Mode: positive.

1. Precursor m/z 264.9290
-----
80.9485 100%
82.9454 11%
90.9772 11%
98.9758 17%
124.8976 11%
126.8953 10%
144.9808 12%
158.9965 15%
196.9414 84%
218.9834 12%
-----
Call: Reads as inorganic or metal-containing ion. Confidence 0.80. tR 0.6 min.

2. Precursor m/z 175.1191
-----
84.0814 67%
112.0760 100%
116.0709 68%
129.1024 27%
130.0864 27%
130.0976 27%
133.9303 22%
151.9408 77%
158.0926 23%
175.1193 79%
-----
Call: Likely formula C6H14N4O2 ([M+H]+, ion C6H15N4O2+). tR 0.6 min.

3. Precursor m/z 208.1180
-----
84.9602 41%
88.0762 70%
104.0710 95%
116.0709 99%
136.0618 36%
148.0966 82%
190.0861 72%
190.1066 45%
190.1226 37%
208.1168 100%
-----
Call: Likely formula C8H17NO5 ([M+H]+, ion C8H18NO5+). Confidence 0.82. tR 0.7 min.
Peak formulas, by exact mass: 208.1168 C8H18NO5+ (precursor) | 148.0966 C6H14NO3+ (loss of C2H4O2) | 116.0709 C5H10NO2+ (loss of C3H8O3) | 104.0710 C4H10NO2+ | 88.0762 C4H10NO+

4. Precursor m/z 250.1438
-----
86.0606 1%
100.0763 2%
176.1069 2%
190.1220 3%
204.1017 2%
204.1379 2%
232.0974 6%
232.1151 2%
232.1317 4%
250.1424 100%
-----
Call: Precursor loses CH2O2 to 204.1379, C2H6O to 204.1017. Small ions: 100.0763 C5H10NO+, 86.0606 C4H8NO+. Formula: undetermined. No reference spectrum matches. tR 0.7 min.

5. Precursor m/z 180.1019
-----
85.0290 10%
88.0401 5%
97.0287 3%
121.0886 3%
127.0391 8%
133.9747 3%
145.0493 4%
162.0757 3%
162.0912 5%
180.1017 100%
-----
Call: Precursor loses H2O to 162.0912. Small ions: 162.0912 C10H12NO+, 97.0287 C5H5O2+. Formula: undetermined. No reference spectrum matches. tR 0.8 min.

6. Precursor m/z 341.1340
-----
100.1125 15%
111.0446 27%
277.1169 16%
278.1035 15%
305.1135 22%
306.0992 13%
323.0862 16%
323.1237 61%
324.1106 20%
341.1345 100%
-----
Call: Likely formula C15H20N2O7 ([M+H]+, ion C15H21N2O7+). Confidence 0.84. tR 1.1 min.
Peak formulas, by exact mass: 341.1345 C15H21N2O7+ (precursor) | 323.1237 C15H19N2O6+ (loss of H2O) | 305.1135 C15H17N2O5+ (loss of 2 H2O) | 278.1035 C14H16NO5+ (loss of CH5NO2) | 111.0446 C6H7O2+ | 100.1125 C6H14N+

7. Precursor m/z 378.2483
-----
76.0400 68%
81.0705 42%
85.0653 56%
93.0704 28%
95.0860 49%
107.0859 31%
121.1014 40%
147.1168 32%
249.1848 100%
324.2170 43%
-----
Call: Likely formula C18H35NO7 ([M+H]+, ion C18H36NO7+). Confidence 0.85. tR 4.2 min.
Peak formulas, by exact mass: 324.2170 C18H30NO4+ (loss of 3 H2O) | 249.1848 C16H25O2+ | 147.1168 C11H15+ | 121.1014 C9H13+ | 107.0859 C8H11+ | 95.0860 C7H11+ | 93.0704 C7H9+ | 85.0653 C5H9O+ | 81.0705 C6H9+ | 76.0400 C2H6NO2+

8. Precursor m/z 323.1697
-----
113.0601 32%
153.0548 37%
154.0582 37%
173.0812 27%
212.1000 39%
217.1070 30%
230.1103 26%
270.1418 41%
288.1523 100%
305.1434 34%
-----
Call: Ion formula C14H27O8+; adduct and structure open. This scan alone may not settle the call. tR 4.2 min.

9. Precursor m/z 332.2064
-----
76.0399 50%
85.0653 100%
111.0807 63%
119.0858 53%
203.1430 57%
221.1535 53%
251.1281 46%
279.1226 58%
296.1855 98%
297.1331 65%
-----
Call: Likely formula C16H29NO6 ([M+H]+, ion C16H30NO6+). Confidence 0.85. tR 4.4 min.
Peak formulas, by exact mass: 296.1855 C16H26NO4+ (loss of 2 H2O) | 251.1281 C14H19O4+ (loss of C2H11NO2) | 221.1535 C14H21O2+ | 203.1430 C14H19O+ | 119.0858 C9H11+ | 111.0807 C7H11O+ | 85.0653 C5H9O+ | 76.0399 C2H6NO2+

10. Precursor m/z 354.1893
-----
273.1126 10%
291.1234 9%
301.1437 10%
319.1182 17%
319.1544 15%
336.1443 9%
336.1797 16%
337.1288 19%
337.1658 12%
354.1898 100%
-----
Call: Precursor loses H2O to 336.1797. Formula: undetermined. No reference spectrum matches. tR 4.5 min.

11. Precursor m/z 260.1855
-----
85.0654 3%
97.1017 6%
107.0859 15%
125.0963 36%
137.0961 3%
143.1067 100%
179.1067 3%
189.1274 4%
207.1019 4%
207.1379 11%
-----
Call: Likely formula C13H22O4 ([M+NH4]+, ion C13H26NO4+). Confidence 0.89. tR 4.6 min.
Peak formulas, by exact mass: 207.1379 C13H19O2+ (loss of 2 H2O + NH3) | 189.1274 C13H17O+ (loss of H9NO3) | 143.1067 C8H15O2+ | 125.0963 C8H13O+ | 107.0859 C8H11+ | 97.1017 C7H13+

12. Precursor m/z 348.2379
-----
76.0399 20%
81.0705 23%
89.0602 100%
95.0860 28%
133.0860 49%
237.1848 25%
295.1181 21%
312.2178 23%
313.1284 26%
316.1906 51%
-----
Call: Best ion formula, uncertain: C17H34NO6+. Confidence 0.58. tR 4.8 min.
Peak formulas, by exact mass: 312.2178 C17H30NO4+ (loss of 2 H2O) | 237.1848 C15H25O2+ | 133.0860 C6H13O3+ | 95.0860 C7H11+ | 89.0602 C4H9O2+ | 81.0705 C6H9+ | 76.0399 C2H6NO2+

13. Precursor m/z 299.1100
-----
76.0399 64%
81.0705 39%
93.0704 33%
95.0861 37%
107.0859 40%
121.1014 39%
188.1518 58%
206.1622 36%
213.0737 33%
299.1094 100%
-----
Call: Likely formula C12H20O7 ([M+Na]+, ion C12H20NaO7+). This scan alone may not settle the call. Confidence 0.93. tR 5.0 min.
Peak formulas, by exact mass: 299.1094 C12H20NaO7+ (precursor) | 213.0737 C8H14NaO5+ (loss of C4H6O2) | 121.1014 C9H13+ | 107.0859 C8H11+ | 95.0861 C7H11+ | 93.0704 C7H9+ | 81.0705 C6H9+
Possible structures for C12H20O7 [M+Na]+ (probability): 3R-[3R-(3R-Hydroxybutyryloxy)-butyryloxy)buteric acid, CC(O)CC(=O)OC(C)CC(=O)OC(C)CC(=O)O, p=0.44 | something else, p=0.56

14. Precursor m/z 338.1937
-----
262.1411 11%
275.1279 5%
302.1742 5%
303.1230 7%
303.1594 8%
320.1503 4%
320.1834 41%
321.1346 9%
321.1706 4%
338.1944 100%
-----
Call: Best ion formula, uncertain: C16H29NNaO5+. Confidence 0.60. tR 5.0 min.
Peak formulas, by exact mass: 338.1944 C16H29NNaO5+ (precursor) | 320.1834 C16H27NNaO4+ (loss of H2O) | 262.1411 C13H21NNaO3+ (loss of C3H8O2)

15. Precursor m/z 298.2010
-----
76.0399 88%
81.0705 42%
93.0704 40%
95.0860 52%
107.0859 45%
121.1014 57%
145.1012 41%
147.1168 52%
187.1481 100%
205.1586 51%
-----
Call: Tentatively the lipid FA 14:2;O amide of glycine (C16H27NO4, [M+H]+). Confidence 0.54. tR 5.1 min.
Peak formulas, by exact mass: 205.1586 C14H21O+ (loss of C2H7NO3) | 187.1481 C14H19+ | 147.1168 C11H15+ | 145.1012 C11H13+ | 121.1014 C9H13+ | 107.0859 C8H11+ | 95.0860 C7H11+ | 93.0704 C7H9+ | 81.0705 C6H9+ | 76.0399 C2H6NO2+

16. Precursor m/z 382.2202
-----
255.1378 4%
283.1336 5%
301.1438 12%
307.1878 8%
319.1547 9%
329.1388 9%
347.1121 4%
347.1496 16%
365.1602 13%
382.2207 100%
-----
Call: Precursor loses C2H5NO2 to 307.1878. Formula: undetermined. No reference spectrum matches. tR 5.3 min.

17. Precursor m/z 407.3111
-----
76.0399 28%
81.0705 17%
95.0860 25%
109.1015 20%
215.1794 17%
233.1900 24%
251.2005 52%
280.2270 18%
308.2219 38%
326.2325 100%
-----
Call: Best ion formula, uncertain: C20H43N2O6+. Confidence 0.74. tR 5.4 min.
Peak formulas, by exact mass: 326.2325 C18H32NO4+ (loss of C2H11NO2) | 308.2219 C18H30NO3+ (loss of C2H13NO3) | 280.2270 C17H30NO2+ | 215.1794 C16H23+ | 109.1015 C8H13+ | 95.0860 C7H11+ | 81.0705 C6H9+ | 76.0399 C2H6NO2+
Possible structures for C20H39NO6 [M+NH4]+ (probability): O=C(O)CCCNC(=O)CCCCCCCC(O)C(O)CCCCCCO (in silico), p=0.09 | O=C(O)CNC(=O)CCCCCCCC(O)C(O)CCCCCCCCO (in silico), p=0.04 | something else, p=0.87

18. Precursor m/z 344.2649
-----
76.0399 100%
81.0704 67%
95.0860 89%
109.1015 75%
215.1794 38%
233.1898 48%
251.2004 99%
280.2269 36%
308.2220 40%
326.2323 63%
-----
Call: Small ions: 109.1015 C8H13+, 95.0860 C7H11+, 81.0704 C6H9+. Formula: undetermined. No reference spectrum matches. tR 5.5 min.

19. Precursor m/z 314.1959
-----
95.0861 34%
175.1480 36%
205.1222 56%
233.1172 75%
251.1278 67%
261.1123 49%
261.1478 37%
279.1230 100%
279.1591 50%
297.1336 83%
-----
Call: Best ion formula, uncertain: C16H28NO5+. The call may need more than this one scan. Confidence 0.74. tR 5.6 min.
Peak formulas, by exact mass: 279.1591 C16H23O4+ (loss of H2O + NH3) | 251.1278 C14H19O4+ (loss of C2H9NO) | 233.1172 C14H17O3+ (loss of C2H11NO2) | 205.1222 C13H17O2+ | 175.1480 C13H19+ | 95.0861 C7H11+

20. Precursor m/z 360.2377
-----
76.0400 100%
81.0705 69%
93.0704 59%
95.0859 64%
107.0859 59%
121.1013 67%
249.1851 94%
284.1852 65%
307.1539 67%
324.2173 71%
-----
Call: Best ion formula, uncertain: C18H34NO6+. The call may need more than this one scan. Confidence 0.66. tR 5.6 min.
Peak formulas, by exact mass: 324.2173 C18H30NO4+ (loss of 2 H2O) | 284.1852 C15H26NO4+ (loss of C3H8O2) | 249.1851 C16H25O2+ | 121.1013 C9H13+ | 107.0859 C8H11+ | 95.0859 C7H11+ | 93.0704 C7H9+ | 81.0705 C6H9+

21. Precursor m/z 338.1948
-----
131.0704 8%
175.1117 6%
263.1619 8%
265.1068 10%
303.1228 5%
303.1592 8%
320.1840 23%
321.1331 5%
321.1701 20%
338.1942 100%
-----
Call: Precursor loses NH3 to 321.1701, H2O to 320.1840, H2O + NH3 to 303.1592. Small ions: 131.0704 C6H11O3+. Formula: undetermined. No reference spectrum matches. tR 5.7 min.

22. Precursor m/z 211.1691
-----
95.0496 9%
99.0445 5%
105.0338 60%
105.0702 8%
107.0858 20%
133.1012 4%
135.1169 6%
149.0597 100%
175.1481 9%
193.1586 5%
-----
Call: Likely formula C13H22O2 ([M+H]+, ion C13H23O2+). Some main peaks are unassigned, so the spectrum may be mixed. tR 5.7 min.

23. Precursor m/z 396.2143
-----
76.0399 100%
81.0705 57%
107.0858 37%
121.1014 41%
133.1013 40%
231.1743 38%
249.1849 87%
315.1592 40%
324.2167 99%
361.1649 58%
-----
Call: Small ions: 133.1013 C10H13+, 121.1014 C9H13+, 107.0858 C8H11+, 81.0705 C6H9+. Formula: undetermined. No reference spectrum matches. tR 5.8 min.

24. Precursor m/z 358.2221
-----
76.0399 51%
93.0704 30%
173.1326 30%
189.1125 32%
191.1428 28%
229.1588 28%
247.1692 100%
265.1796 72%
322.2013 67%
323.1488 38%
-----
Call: Likely formula C18H31NO6 ([M+H]+, ion C18H32NO6+). Confidence 0.86. tR 5.9 min.
Peak formulas, by exact mass: 322.2013 C18H28NO4+ (loss of 2 H2O) | 265.1796 C16H25O3+ (loss of C2H7NO3) | 247.1692 C16H23O2+ | 229.1588 C16H21O+ | 191.1428 C13H19O+ | 189.1125 C9H17O4+ | 173.1326 C13H17+ | 93.0704 C7H9+ | 76.0399 C2H6NO2+

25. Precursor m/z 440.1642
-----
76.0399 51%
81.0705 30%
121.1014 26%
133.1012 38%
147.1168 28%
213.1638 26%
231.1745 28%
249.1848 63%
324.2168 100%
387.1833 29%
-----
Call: Small ions: 147.1168 C11H15+, 133.1012 C10H13+, 121.1014 C9H13+. Formula: undetermined. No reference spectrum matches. tR 6.0 min.

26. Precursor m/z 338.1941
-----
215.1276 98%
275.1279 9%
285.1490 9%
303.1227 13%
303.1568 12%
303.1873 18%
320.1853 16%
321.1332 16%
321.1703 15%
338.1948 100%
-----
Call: Likely formula C16H29NO5 ([M+Na]+, ion C16H29NNaO5+). This ion alone may not settle the call. Confidence 0.71. tR 6.0 min.
Peak formulas, by exact mass: 338.1948 C16H29NNaO5+ (precursor) | 215.1276 C11H19O4+

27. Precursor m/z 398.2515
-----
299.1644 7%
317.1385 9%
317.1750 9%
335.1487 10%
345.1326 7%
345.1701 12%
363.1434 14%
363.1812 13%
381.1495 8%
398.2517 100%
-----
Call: Ion formula C19H37NNaO6+; adduct and structure open. This ion alone may not settle the call. tR 6.0 min.

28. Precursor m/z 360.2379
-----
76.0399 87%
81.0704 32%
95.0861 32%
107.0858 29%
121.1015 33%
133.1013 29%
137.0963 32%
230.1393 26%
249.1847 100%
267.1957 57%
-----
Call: Likely formula C18H33NO6 ([M+H]+, ion C18H34NO6+). Confidence 0.88. tR 6.0 min.
Peak formulas, by exact mass: 267.1957 C16H27O3+ (loss of C2H7NO3) | 249.1847 C16H25O2+ | 230.1393 C11H20NO4+ | 137.0963 C9H13O+ | 133.1013 C10H13+ | 121.1015 C9H13+ | 107.0858 C8H11+ | 95.0861 C7H11+ | 81.0704 C6H9+ | 76.0399 C2H6NO2+

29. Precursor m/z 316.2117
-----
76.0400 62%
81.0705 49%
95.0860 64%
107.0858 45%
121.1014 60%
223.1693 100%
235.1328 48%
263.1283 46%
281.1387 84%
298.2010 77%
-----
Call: Likely formula C16H29NO5 ([M+H]+, ion C16H30NO5+). Confidence 0.88. tR 6.1 min.
Peak formulas, by exact mass: 298.2010 C16H28NO4+ (loss of H2O) | 235.1328 C14H19O3+ (loss of C2H11NO2) | 223.1693 C14H23O2+ (loss of C2H7NO3) | 121.1014 C9H13+ | 107.0858 C8H11+ | 95.0860 C7H11+ | 81.0705 C6H9+ | 76.0400 C2H6NO2+
Possible structures for C16H29NO5 [M+H]+ (probability): 14-(carboxymethylamino)-14-oxotetradecanoic acid, O=C(O)CCCCCCCCCCCCC(=O)NCC(=O)O (in silico), p=0.13 | something else, p=0.87

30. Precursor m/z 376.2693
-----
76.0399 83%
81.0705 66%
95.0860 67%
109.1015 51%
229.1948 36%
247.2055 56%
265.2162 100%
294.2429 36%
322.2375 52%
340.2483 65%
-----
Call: Likely formula C19H37NO6 ([M+H]+, ion C19H38NO6+). This scan alone may not settle the call. Confidence 0.89. tR 6.1 min.
Peak formulas, by exact mass: 340.2483 C19H34NO4+ (loss of 2 H2O) | 322.2375 C19H32NO3+ (loss of 3 H2O) | 294.2429 C18H32NO2+ (loss of CH6O4) | 265.2162 C17H29O2+ | 247.2055 C17H27O+ | 229.1948 C17H25+ | 109.1015 C8H13+ | 95.0860 C7H11+ | 81.0705 C6H9+ | 76.0399 C2H6NO2+

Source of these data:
Source given for the study: environmental samples
Instrument: Q Exactive
Preparation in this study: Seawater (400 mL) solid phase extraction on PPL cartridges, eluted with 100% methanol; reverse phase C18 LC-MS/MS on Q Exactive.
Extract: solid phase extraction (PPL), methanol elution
Material: seawater dissolved organic matter
Setting: nearshore
Method: C18 reverse phase, Q Exactive
Depth (m): 10
Dataset: DOM samples from Aruba 2019
